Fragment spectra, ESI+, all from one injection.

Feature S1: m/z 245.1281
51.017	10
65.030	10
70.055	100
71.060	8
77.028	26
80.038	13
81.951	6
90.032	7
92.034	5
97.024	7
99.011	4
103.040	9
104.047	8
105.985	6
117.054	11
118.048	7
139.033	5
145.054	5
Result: Tentative composition C14H17N2O2+. This scan alone may not settle the call. Much of the strong signal is not assigned to this ion. It comes off at 1.2 min.

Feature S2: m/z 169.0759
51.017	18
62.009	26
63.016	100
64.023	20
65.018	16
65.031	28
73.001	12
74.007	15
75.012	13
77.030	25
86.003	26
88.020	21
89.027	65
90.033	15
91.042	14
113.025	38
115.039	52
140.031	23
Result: The ion is C11H9N2+. This scan alone may not settle the call. Much of the strong signal is not assigned to this ion. It comes off at 1.2 min.

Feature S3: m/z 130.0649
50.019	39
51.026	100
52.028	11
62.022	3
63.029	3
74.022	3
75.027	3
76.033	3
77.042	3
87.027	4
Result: The ion is C9H8N+. Much of the strong signal is not assigned to this ion. It comes off at 1.2 min.

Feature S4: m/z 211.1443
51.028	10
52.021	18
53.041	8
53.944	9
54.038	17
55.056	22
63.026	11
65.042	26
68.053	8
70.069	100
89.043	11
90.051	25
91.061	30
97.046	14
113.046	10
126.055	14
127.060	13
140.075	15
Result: Tentative composition C11H19N2O2+. Much of the strong signal is not assigned to this ion. It comes off at 1.2 min.

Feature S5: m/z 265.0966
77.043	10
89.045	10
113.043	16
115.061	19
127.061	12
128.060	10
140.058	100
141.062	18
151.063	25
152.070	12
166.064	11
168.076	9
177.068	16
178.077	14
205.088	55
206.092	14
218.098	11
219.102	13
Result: Ion C16H13N2O2+, likely [M+H]+ of C16H12N2O2; structure open. This scan alone may not settle the call. It comes off at 1.2 min.
Assigned peaks: 166.064: C12H8N+ (loss of C4H5NO2); 177.068: C14H9+ (loss of C2H4N2O2)

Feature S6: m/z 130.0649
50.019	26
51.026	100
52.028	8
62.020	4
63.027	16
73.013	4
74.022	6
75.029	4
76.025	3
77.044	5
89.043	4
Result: The ion is C9H8N+. Much of the strong signal is not assigned to this ion. It comes off at 1.2 min.

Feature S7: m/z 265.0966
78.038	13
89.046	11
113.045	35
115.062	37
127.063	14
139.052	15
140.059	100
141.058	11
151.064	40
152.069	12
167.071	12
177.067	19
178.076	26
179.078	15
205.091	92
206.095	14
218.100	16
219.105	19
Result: Tentative composition C16H13N2O2+. This scan alone may not settle the call. It comes off at 1.2 min.

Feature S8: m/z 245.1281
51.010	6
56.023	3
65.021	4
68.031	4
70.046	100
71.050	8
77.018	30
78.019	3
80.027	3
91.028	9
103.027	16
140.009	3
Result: Tentative composition C14H17N2O2+. This scan alone may not settle the call. Much of the strong signal is not assigned to this ion. It comes off at 1.3 min.

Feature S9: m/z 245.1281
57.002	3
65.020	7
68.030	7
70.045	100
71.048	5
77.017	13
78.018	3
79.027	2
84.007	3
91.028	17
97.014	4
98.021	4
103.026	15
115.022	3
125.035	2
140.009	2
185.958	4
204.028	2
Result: Tentative composition C14H17N2O2+. This scan alone may not settle the call. Much of the strong signal is not assigned to this ion. It comes off at 1.3 min.

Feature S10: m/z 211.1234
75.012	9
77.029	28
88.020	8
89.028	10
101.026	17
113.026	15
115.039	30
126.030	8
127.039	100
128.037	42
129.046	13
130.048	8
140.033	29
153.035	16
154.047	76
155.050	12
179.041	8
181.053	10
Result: Tentative composition C14H15N2+. This scan alone may not settle the call. Much of the strong signal is not assigned to this ion. It comes off at 1.3 min.

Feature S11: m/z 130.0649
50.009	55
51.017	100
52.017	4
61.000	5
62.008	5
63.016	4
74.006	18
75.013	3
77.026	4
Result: Tentative composition C9H8N+. Much of the strong signal is not assigned to this ion. It comes off at 1.3 min.

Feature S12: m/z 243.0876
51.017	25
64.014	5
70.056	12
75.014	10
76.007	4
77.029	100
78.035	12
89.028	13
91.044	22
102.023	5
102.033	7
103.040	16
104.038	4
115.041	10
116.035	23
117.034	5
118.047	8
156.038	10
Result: The ion is C12H11N4O2+. This scan alone may not settle the call. Much of the strong signal is not assigned to this ion. It comes off at 1.3 min.

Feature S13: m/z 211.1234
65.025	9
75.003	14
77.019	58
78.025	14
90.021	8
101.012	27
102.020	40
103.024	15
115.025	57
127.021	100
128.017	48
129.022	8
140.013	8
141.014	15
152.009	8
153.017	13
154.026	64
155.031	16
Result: The ion is C14H15N2+. This scan alone may not settle the call. Much of the strong signal is not assigned to this ion. It comes off at 1.3 min.

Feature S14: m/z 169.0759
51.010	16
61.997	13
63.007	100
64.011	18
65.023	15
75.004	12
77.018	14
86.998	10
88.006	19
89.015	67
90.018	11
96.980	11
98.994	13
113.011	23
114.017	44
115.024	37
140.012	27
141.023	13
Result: The ion is C11H9N2+. This scan alone may not settle the call. Much of the strong signal is not assigned to this ion. It comes off at 1.3 min.

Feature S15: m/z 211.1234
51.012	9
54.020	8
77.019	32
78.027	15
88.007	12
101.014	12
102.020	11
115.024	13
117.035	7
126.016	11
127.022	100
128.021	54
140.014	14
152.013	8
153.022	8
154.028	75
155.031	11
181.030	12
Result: The ion is C14H15N2+. This scan alone may not settle the call. Much of the strong signal is not assigned to this ion. It comes off at 1.3 min.

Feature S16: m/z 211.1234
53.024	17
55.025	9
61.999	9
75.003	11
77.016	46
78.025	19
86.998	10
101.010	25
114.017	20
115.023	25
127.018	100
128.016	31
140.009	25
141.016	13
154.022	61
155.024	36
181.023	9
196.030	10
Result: The ion is C14H15N2+. This scan alone may not settle the call. Much of the strong signal is not assigned to this ion. It comes off at 1.3 min.

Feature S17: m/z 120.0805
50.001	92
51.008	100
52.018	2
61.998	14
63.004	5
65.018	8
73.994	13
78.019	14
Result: Tentative composition C8H10N+. This scan alone may not settle the call. Much of the strong signal is not assigned to this ion. It comes off at 1.3 min.

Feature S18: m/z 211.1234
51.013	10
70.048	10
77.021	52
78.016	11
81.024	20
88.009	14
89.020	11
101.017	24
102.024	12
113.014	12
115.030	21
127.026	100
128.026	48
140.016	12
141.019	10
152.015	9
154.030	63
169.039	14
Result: Tentative composition C14H15N2+. This scan alone may not settle the call. Much of the strong signal is not assigned to this ion. It comes off at 1.3 min.

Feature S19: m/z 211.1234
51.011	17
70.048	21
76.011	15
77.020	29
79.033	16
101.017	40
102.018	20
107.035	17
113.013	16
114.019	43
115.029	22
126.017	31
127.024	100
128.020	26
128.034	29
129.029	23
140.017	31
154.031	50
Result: The ion is C14H15N2+. This scan alone may not settle the call. Much of the strong signal is not assigned to this ion. It comes off at 1.4 min.

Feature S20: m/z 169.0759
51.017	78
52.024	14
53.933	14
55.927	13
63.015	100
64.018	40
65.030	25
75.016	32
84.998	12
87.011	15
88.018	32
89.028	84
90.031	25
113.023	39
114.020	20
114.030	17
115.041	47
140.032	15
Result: Tentative composition C11H9N2+. This spectrum alone may not be enough to confirm it. Much of the strong signal is not assigned to this ion. It comes off at 1.4 min.

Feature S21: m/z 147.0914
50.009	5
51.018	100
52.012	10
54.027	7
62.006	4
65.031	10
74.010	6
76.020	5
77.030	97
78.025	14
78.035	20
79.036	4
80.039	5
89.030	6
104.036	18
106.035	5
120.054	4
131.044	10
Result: Tentative composition C9H11N2+. Much of the strong signal is not assigned to this ion. It comes off at 1.4 min.

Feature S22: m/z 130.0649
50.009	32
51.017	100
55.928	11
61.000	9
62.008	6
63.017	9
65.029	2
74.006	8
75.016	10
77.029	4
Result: Tentative composition C9H8N+. Much of the strong signal is not assigned to this ion. It comes off at 1.4 min.

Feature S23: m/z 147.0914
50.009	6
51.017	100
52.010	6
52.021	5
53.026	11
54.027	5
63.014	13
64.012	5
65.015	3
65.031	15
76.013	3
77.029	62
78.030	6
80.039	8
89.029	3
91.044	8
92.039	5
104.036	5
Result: Tentative composition C9H11N2+. Much of the strong signal is not assigned to this ion. It comes off at 1.4 min.

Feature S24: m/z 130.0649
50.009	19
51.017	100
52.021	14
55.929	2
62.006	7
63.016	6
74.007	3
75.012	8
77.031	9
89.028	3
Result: Tentative composition C9H8N+. Much of the strong signal is not assigned to this ion. It comes off at 1.4 min.

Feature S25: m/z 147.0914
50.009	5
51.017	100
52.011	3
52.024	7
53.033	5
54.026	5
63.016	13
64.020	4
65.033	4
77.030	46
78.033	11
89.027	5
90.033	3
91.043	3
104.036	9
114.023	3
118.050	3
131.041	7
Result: Tentative composition C9H11N2+. Much of the strong signal is not assigned to this ion. It comes off at 1.4 min.

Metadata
Source: Antarctic bacteria
Instrument: Agilent QTOF
Preparation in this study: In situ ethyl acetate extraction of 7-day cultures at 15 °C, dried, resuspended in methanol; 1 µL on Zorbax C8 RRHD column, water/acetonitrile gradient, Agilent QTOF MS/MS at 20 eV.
Treatment: lipopolysaccharide (LPS)
Medium: M2
Study: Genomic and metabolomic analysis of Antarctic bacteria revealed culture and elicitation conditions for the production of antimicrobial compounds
